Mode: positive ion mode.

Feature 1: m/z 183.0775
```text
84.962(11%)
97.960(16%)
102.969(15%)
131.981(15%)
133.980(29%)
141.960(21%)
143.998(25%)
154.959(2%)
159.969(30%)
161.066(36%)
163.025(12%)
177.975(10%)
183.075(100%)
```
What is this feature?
Reads as inorganic or metal-containing ion. This scan alone may not settle the call. Observed at 2.4 min.

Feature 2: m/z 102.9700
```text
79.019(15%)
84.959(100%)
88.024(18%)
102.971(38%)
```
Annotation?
Reads as inorganic or metal-containing ion. This scan alone may not settle the call. Observed at 2.4 min.

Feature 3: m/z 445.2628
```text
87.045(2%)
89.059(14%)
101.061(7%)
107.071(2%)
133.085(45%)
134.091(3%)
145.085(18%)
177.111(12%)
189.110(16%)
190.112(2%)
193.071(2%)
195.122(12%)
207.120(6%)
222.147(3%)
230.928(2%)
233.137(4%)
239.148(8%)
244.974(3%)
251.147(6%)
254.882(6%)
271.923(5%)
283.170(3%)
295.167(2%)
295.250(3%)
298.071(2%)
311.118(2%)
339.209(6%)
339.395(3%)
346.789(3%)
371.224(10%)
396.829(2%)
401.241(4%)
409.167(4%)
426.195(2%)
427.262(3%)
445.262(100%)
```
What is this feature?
C19H41O11+; most likely C19H40O11 as [M+H]+. No structure assigned. Observed at 2.5 min.
Peak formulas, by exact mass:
445.262 = precursor
401.241 = C17H37O10+ (C2H4O lost)
371.224 = C16H35O9+ (C3H6O2 lost)
251.147 = C11H23O6+
239.148 = C10H23O6+
233.137 = C11H21O5+
195.122 = C8H19O5+
193.071 = C7H13O6+
189.110 = C9H17O4+
177.111 = C8H17O4+
145.085 = C7H13O3+
133.085 = C6H13O3+
107.071 = C4H11O3+
101.061 = C5H9O2+
89.059 = C4H9O2+
87.045 = C4H7O2+

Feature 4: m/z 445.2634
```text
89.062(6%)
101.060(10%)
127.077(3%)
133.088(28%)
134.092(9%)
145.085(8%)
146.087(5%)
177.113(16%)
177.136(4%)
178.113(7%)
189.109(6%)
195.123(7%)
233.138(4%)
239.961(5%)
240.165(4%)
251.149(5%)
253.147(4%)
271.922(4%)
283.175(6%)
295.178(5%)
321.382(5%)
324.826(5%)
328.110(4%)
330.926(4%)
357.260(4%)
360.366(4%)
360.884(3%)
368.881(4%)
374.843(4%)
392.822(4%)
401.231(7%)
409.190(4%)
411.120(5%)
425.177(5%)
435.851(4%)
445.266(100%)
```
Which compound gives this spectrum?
Best ion formula, uncertain: C19H41O11+. Observed at 2.5 min.

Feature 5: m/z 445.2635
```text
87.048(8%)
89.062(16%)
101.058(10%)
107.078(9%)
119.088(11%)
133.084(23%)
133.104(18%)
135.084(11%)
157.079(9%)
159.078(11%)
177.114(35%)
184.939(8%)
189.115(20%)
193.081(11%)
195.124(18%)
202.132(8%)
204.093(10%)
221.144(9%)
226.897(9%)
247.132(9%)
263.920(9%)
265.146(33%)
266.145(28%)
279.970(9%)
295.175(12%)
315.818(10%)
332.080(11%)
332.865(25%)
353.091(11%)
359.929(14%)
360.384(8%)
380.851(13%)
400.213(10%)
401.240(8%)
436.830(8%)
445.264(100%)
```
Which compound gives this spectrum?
Ion formula C19H41O11+; adduct and structure open. This scan alone may not settle the call. Observed at 2.5 min.

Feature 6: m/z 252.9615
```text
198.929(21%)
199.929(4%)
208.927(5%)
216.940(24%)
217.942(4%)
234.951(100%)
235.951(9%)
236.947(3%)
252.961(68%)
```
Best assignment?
Reads as inorganic or metal-containing ion. Observed at 2.6 min.

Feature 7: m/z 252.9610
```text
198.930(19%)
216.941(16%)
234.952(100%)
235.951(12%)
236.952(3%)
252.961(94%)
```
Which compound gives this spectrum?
Reads as inorganic or metal-containing ion. Observed at 2.6 min.

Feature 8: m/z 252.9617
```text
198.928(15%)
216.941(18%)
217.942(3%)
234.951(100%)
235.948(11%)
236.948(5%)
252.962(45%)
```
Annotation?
Reads as inorganic or metal-containing ion. Observed at 2.6 min.

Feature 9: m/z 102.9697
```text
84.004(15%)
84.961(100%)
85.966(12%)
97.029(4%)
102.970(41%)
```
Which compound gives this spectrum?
Reads as inorganic or metal-containing ion. This scan alone may not settle the call. Observed at 2.7 min.

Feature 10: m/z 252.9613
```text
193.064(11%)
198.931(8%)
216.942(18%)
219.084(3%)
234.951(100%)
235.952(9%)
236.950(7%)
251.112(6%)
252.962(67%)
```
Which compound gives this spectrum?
Reads as inorganic or metal-containing ion. Observed at 2.7 min.

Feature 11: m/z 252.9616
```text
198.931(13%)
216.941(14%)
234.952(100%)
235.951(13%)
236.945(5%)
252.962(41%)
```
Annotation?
Reads as inorganic or metal-containing ion. Observed at 2.7 min.

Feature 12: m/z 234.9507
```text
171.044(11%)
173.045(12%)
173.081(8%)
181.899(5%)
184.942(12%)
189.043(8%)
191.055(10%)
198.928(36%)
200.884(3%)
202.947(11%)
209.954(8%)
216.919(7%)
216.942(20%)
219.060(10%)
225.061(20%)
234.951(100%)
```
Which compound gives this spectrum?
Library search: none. Formula: undetermined. Neutral losses: H2O to 216.942, 2 H2O to 198.928. Observed at 2.8 min.

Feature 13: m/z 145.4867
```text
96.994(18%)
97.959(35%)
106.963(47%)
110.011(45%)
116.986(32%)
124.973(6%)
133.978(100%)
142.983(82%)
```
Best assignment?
Reads as inorganic or metal-containing ion. This scan alone may not settle the call. Observed at 2.8 min.

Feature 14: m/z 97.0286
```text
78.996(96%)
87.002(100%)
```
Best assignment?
Best ion formula, uncertain: C5H5O2+. This scan alone may not settle the call. Observed at 2.9 min.

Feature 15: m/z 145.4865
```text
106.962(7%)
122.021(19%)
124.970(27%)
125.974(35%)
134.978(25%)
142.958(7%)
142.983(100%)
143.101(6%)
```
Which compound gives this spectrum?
Reads as inorganic or metal-containing ion. This scan alone may not settle the call. Observed at 3.0 min.

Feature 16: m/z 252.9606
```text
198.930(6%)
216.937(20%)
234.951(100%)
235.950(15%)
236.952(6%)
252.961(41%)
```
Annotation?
Reads as inorganic or metal-containing ion. Observed at 4.0 min.

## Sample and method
Species: Homo sapiens
Mass spectrometer: maXis
Sample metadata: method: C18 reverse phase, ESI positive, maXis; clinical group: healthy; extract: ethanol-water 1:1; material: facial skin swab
Project: Shiseido skin samples
Keywords: skin, beauty products
Repository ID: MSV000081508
